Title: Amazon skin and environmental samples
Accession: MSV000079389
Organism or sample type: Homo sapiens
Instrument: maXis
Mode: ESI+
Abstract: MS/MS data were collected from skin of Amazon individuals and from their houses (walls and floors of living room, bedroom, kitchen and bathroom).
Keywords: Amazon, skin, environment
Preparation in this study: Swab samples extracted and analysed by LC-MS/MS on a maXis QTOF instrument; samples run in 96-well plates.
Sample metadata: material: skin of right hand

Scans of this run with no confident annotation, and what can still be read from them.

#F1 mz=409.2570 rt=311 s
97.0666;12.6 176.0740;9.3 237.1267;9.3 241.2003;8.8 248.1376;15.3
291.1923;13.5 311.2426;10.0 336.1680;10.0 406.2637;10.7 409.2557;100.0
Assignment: Tentative composition C21H38NaO6+. Another ion of the same compound would help confirm this.

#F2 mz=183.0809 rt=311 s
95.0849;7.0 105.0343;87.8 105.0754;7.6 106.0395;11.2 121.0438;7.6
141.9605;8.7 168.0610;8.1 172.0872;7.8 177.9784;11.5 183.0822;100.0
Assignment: Mass differences fit C6H6 to 105.0343. Ranked ion formulas (unconfirmed): C13H11O+ (24% of fragment height).

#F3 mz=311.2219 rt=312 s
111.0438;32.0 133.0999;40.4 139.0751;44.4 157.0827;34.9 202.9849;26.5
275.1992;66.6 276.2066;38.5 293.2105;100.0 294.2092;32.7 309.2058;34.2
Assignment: C18H31O4+; most likely C18H30O4 as [M+H]+. No structure assigned.

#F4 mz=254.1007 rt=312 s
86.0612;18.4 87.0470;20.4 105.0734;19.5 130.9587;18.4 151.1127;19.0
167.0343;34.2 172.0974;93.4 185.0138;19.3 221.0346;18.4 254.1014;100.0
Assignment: Tentative composition C10H17NNaO5+.

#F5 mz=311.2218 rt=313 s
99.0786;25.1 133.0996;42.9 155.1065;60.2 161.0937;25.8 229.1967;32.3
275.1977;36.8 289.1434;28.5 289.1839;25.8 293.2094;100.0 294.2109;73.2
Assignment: C18H31O4+; most likely C18H30O4 as [M+H]+. No structure assigned. Much of the strong signal is not assigned to this ion.

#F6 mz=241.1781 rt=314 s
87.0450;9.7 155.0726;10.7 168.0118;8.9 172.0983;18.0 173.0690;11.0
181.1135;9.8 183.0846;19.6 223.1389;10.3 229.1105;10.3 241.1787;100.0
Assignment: Tentative composition C12H26NaO3+. This scan alone may not settle the call.

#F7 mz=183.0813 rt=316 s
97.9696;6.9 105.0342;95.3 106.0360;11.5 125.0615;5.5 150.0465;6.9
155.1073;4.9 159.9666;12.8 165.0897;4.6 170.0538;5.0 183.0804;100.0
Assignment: Likely Benzophenone, O=C(c1ccccc1)c1ccccc1 (C13H10O, [M+H]+). Likely class: Benzene and substituted derivatives. This scan alone may not settle the call.
Candidates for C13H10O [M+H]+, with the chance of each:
  Benzophenone, O=C(c1ccccc1)c1ccccc1 (0.81)
  none of these (0.19)
Peak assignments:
  m/z 105.0342 C7H5O+ benzoyl
  m/z 183.0804 C13H11O+ precursor

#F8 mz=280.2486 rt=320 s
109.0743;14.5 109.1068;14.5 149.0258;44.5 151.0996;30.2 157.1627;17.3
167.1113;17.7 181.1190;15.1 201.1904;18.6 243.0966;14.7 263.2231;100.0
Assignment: Composition C14H34NO4+; not identified further. This scan alone may not settle the call.
